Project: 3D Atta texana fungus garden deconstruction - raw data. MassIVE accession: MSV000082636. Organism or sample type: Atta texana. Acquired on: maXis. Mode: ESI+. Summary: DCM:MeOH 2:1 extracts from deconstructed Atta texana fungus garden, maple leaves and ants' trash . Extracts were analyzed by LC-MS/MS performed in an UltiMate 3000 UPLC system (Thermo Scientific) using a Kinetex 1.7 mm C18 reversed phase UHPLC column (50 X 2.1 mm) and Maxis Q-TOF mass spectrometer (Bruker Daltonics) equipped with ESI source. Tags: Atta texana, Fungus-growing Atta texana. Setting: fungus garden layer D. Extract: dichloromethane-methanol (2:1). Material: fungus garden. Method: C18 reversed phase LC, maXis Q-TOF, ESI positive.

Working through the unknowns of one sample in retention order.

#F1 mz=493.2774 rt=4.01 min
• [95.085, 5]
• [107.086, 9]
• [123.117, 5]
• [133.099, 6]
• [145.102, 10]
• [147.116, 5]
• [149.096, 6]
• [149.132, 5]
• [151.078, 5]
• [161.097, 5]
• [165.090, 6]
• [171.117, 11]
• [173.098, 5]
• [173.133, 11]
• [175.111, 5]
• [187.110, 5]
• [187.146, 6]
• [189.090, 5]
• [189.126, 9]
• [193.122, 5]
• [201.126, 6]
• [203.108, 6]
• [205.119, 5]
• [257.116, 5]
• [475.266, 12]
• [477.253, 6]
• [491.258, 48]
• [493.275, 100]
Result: Ion formula probably C25H42NaO8+. This scan alone may not settle the call. Confidence 0.86.

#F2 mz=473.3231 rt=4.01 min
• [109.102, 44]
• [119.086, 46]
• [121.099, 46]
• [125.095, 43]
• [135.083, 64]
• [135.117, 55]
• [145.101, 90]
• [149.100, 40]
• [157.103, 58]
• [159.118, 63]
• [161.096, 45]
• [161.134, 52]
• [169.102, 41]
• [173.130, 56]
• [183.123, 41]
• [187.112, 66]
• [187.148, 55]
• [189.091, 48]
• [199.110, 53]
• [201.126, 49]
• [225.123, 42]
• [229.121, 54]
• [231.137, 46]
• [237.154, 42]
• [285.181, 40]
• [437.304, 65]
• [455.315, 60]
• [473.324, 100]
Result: Ion formula probably C29H45O5+. This scan alone may not settle the call.

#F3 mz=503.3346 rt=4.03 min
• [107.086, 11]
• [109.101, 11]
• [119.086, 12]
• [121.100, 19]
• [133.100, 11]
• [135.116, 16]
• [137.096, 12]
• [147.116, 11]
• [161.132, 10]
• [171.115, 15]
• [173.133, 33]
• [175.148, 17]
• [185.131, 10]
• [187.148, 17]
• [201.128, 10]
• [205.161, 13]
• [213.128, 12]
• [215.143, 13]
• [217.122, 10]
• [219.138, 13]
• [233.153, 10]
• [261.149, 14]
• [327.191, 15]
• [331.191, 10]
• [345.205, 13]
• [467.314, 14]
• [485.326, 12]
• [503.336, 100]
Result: Ion formula probably C28H48NaO6+. This scan alone may not settle the call. Confidence 0.80.

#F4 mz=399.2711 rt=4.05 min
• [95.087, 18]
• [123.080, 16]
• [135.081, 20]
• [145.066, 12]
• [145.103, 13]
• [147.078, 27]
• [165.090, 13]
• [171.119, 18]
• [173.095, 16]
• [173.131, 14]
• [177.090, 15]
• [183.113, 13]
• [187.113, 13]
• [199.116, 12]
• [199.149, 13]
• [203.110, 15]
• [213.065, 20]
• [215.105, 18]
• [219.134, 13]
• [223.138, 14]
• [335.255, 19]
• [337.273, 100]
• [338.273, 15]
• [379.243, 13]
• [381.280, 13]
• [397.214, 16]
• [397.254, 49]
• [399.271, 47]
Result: Ion formula probably C20H40NaO6+. This scan alone may not settle the call.

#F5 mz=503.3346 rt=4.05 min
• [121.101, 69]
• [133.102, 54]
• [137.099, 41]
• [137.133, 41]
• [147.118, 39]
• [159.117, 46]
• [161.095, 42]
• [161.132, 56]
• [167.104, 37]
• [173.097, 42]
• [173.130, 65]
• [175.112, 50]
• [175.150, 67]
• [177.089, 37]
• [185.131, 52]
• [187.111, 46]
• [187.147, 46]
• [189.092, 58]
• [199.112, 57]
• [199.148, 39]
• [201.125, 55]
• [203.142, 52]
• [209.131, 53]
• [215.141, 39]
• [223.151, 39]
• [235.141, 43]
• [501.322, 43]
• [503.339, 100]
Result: Composition C30H47O6+; not identified further. This scan alone may not settle the call.

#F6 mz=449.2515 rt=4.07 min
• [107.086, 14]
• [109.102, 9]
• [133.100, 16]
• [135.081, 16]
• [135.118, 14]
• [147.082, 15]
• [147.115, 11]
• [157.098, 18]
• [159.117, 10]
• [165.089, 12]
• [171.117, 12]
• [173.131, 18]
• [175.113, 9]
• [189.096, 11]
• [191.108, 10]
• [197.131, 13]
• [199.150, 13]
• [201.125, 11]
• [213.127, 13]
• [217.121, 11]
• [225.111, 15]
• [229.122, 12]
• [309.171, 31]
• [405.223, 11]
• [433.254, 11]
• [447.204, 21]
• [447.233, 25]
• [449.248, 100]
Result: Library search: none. No formula scored well. Fragments with one fitting formula: 171.117 C13H15+, 135.081 C9H11O+, 107.086 C8H11+.

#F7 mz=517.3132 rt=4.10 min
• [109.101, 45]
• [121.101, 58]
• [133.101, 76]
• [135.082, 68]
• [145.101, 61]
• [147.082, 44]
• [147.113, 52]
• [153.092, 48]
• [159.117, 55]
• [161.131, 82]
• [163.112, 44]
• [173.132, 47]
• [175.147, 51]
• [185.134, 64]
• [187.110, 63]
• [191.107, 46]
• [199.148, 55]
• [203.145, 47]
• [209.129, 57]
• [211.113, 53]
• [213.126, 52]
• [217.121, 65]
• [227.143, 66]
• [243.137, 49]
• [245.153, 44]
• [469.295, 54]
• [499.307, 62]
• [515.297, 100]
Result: Ion formula probably C30H45O7+. This scan alone may not settle the call. Confidence 0.82.

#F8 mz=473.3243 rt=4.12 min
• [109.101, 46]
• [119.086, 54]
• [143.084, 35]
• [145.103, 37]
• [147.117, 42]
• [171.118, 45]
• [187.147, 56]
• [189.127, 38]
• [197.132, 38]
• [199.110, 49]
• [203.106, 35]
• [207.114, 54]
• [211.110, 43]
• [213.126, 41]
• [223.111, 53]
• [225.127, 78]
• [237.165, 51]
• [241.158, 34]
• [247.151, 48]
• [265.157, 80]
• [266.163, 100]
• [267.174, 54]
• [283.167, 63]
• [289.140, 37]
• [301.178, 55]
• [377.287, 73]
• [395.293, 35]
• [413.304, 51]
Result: Ion formula probably C29H45O5+. This scan alone may not settle the call.

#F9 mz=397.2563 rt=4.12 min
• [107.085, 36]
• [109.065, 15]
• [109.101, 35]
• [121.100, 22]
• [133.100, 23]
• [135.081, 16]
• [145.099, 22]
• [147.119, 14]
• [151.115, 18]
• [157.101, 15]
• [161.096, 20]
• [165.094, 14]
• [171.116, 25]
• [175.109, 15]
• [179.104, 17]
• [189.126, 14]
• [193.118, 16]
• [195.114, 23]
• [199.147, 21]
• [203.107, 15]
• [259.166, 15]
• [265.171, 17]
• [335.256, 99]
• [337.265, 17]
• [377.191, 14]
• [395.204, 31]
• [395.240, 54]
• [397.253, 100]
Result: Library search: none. No formula scored well. Fragments with one fitting formula: 171.116 C13H15+, 109.101 C8H13+, 107.085 C8H11+.

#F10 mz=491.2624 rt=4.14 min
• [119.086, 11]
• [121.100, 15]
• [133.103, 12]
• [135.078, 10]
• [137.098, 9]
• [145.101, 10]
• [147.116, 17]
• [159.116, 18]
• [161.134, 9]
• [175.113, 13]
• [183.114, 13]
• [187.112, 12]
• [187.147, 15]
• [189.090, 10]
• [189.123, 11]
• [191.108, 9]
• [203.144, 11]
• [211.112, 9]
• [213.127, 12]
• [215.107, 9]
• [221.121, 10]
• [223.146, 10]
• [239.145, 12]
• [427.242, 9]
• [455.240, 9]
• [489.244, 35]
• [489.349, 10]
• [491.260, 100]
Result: Ion formula probably C25H40NaO8+. This scan alone may not settle the call. Confidence 0.83.

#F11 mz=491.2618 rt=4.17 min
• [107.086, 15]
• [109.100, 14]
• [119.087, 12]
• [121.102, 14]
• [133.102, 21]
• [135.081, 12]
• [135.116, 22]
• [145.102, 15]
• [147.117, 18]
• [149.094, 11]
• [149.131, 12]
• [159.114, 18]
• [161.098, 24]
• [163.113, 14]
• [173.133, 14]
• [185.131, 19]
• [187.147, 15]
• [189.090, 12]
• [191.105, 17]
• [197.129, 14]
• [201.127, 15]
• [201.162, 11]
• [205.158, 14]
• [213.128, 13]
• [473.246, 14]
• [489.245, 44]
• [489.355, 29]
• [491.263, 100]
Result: Ion formula probably C25H40NaO8+. This scan alone may not settle the call.

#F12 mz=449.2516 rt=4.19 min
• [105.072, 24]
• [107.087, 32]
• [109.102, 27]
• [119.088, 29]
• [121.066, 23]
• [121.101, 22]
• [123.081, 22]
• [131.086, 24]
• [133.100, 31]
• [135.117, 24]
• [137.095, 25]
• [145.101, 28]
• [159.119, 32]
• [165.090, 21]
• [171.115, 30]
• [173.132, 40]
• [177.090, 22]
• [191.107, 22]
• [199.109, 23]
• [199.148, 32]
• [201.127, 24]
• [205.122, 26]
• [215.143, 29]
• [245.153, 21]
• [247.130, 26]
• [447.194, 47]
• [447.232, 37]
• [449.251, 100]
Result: Fragment formulas: 199.148 C15H19+, 173.132 C13H17+. Ion formula probably C25H37O7+. Confidence 0.51.

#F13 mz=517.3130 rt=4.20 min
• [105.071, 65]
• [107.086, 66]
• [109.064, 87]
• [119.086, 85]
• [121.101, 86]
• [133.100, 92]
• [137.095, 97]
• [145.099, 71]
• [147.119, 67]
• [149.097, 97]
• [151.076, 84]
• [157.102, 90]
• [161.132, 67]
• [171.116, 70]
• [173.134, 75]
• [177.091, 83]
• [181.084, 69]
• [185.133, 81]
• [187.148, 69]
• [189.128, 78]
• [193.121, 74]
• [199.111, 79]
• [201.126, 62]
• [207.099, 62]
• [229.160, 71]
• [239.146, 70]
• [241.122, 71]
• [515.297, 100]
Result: Ion formula probably C30H45O7+. This scan alone may not settle the call. Confidence 0.75.

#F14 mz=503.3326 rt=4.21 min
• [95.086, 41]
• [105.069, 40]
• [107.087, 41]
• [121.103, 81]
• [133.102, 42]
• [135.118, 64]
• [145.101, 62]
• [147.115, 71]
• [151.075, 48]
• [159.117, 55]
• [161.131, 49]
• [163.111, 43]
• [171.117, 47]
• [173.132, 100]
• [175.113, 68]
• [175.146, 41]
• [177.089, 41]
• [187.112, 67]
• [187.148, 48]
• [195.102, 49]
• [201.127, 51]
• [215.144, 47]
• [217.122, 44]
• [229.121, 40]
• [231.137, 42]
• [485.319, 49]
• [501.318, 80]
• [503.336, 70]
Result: Ion formula probably C28H48NaO6+. This scan alone may not settle the call. Confidence 0.76.

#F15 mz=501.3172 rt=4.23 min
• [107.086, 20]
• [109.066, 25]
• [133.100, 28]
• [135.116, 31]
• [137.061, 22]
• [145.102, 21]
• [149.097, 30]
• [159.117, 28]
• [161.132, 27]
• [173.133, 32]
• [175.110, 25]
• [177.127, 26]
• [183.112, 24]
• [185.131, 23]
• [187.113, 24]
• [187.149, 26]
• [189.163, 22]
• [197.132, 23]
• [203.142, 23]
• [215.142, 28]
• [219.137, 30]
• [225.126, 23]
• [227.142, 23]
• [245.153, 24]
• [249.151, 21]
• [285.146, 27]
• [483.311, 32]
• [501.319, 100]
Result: Ion formula probably C30H45O6+. This scan alone may not settle the call. Confidence 0.90.
